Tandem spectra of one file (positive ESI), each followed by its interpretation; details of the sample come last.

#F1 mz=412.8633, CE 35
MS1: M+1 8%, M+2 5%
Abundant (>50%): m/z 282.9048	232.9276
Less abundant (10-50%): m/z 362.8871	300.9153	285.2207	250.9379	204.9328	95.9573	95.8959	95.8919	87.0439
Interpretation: Reads as inorganic or metal-containing ion. Confidence 0.80. Eluted at 13.8 min.

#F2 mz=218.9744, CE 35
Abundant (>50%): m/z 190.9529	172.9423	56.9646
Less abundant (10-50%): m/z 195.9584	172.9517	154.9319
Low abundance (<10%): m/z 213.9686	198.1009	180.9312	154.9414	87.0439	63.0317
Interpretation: Reads as inorganic or metal-containing ion. Confidence 0.80. Eluted at 13.7 min.

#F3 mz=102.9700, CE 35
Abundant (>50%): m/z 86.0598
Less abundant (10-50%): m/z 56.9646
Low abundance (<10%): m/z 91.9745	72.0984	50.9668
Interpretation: Losses from the precursor: CH2O2 to 56.9646. Formula: undetermined. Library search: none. Eluted at 13.7 min.

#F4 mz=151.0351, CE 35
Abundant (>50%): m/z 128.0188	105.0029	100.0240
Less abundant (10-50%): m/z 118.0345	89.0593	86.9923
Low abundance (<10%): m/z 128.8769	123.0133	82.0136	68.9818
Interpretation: Likely magnesium adduct ion: MgC5H7N2O2+. Confidence 0.59. The spectrum may be mixed. Eluted at 13.7 min.

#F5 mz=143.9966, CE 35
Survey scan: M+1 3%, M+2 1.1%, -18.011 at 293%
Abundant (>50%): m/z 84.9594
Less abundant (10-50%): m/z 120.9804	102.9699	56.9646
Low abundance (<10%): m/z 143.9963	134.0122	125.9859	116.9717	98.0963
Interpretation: Reads as inorganic or metal-containing ion. Confidence 0.80. Eluted at 13.8 min.

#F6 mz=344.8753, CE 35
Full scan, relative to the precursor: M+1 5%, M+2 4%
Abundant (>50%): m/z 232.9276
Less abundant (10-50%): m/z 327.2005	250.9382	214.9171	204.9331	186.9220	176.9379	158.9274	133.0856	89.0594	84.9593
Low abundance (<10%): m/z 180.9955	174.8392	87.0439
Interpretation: Reads as inorganic or metal-containing ion. Confidence 0.80. Eluted at 13.8 min.

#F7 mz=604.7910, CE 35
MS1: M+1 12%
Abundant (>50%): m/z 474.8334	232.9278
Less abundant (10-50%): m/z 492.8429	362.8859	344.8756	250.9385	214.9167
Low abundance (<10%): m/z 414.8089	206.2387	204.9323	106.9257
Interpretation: Reads as inorganic or metal-containing ion. Confidence 0.80. Eluted at 13.8 min.

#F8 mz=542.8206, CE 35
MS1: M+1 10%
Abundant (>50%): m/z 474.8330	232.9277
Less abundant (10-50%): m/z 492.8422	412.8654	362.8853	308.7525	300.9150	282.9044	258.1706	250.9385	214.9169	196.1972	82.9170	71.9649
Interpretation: Reads as inorganic or metal-containing ion. Confidence 0.80. Eluted at 13.7 min.

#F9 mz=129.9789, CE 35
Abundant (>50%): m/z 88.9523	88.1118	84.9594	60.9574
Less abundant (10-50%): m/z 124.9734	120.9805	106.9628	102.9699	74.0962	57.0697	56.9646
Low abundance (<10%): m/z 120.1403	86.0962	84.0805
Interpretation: Reads as inorganic or metal-containing ion. Confidence 0.80. The spectrum may be mixed. Eluted at 13.7 min.

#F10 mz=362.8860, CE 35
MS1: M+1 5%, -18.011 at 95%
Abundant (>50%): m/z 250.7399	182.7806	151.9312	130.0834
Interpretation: Reads as inorganic or metal-containing ion. Confidence 0.65. Eluted at 13.7 min.

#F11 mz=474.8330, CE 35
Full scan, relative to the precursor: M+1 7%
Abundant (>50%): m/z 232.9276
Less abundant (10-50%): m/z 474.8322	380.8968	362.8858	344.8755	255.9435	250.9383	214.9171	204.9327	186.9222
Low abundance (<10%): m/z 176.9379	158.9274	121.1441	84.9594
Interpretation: Reads as inorganic or metal-containing ion. Confidence 0.80. Eluted at 13.7 min.

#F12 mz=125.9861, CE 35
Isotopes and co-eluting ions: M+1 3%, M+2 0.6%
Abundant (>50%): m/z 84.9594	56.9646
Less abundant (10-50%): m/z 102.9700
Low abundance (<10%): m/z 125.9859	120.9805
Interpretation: Reads as inorganic or metal-containing ion. Confidence 0.80. Eluted at 13.8 min.

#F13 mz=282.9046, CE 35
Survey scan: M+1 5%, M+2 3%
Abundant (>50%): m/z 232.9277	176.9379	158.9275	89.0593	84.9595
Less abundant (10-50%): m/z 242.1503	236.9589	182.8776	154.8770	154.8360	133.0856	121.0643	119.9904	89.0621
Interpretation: Reads as inorganic or metal-containing ion. Confidence 0.80. Eluted at 13.7 min.

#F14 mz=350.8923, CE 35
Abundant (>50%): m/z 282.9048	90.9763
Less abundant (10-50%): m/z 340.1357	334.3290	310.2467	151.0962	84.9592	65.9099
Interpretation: Reads as inorganic or metal-containing ion. Confidence 0.80. Eluted at 13.7 min.

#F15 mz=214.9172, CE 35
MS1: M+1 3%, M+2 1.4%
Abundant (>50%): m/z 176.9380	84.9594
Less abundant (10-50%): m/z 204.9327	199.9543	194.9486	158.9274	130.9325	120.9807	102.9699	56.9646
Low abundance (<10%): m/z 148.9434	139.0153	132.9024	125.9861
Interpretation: Reads as inorganic or metal-containing ion. Confidence 0.80. Eluted at 13.8 min.

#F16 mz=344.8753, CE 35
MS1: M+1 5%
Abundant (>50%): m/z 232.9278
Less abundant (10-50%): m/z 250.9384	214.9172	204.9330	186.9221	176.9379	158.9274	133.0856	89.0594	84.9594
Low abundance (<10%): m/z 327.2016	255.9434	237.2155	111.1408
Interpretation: Reads as inorganic or metal-containing ion. Confidence 0.80. Eluted at 13.7 min.

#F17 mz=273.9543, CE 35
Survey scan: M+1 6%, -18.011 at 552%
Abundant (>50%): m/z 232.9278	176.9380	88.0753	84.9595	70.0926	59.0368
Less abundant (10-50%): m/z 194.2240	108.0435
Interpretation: Reads as inorganic or metal-containing ion. A better scan would help confirm this. Confidence 0.78. Eluted at 13.7 min.

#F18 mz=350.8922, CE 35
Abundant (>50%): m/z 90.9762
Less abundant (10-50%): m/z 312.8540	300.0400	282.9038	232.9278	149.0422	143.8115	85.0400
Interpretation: Reads as inorganic or metal-containing ion. Confidence 0.65. Eluted at 13.8 min.

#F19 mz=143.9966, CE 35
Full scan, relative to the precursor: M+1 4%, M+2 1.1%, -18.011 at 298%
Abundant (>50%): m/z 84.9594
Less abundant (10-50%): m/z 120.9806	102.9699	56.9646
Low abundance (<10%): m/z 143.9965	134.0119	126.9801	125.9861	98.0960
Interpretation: Reads as inorganic or metal-containing ion. Confidence 0.80. Eluted at 13.7 min.

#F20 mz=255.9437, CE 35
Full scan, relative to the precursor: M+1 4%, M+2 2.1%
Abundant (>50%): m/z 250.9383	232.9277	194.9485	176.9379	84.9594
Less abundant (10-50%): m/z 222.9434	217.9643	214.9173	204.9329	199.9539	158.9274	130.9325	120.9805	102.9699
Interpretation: Reads as inorganic or metal-containing ion. Confidence 0.80. Eluted at 13.8 min.

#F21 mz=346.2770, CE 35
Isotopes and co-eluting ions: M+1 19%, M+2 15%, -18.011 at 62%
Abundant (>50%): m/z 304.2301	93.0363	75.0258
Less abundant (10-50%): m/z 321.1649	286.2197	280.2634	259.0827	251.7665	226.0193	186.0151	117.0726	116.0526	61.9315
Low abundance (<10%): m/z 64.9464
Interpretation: Losses from the precursor: C3H6 to 304.2301. Ranked ion formulas (unconfirmed): C19H40NO2S+ (score 0.23, explains 66%). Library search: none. Eluted at 13.8 min.

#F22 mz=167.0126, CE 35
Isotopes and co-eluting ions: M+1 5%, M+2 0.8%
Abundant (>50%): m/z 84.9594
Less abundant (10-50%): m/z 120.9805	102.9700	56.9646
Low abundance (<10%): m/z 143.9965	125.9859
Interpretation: Reads as inorganic or metal-containing ion. Confidence 0.80. Eluted at 13.8 min.

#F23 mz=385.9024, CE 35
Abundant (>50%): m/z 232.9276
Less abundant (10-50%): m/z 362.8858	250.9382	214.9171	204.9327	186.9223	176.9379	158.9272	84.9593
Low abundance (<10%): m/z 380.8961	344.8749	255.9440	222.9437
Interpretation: Reads as inorganic or metal-containing ion. Confidence 0.80. Eluted at 13.7 min.

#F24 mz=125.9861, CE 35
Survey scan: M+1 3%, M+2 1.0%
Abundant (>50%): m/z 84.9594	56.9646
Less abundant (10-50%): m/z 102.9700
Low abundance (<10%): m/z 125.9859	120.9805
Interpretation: Reads as inorganic or metal-containing ion. Confidence 0.80. Eluted at 13.7 min.

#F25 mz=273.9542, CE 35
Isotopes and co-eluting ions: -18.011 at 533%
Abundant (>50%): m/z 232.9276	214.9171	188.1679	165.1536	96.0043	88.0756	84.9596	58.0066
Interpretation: Reads as inorganic or metal-containing ion. A better scan would help confirm this. Confidence 0.78. Eluted at 13.8 min.

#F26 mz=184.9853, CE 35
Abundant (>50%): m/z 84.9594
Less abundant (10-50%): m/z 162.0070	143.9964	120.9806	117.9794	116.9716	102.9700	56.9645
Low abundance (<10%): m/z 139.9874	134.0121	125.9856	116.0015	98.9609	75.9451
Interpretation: Reads as inorganic or metal-containing ion. Confidence 0.80. The spectrum may be mixed. Eluted at 13.7 min.

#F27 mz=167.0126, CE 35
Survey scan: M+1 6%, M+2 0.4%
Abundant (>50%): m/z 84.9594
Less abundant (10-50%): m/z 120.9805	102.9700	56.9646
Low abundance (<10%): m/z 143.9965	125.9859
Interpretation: Reads as inorganic or metal-containing ion. Confidence 0.80. Eluted at 13.7 min.

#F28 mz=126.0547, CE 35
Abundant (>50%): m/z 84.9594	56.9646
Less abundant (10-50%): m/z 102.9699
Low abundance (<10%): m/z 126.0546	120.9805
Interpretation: Composition C6H8NO2+; not identified further. Some main peaks are unassigned, so the spectrum may be mixed. The spectrum may be mixed. Eluted at 13.7 min.

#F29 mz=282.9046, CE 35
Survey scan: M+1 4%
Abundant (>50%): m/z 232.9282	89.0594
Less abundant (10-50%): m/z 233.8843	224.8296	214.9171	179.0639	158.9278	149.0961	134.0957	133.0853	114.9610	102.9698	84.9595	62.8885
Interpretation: Reads as inorganic or metal-containing ion. A better scan would help confirm this. Confidence 0.78. Eluted at 13.8 min.

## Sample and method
Instrument: Obitrap ID-X Tribrid
Method: HILIC, positive ESI, metabolomics
Run type: blank
Project: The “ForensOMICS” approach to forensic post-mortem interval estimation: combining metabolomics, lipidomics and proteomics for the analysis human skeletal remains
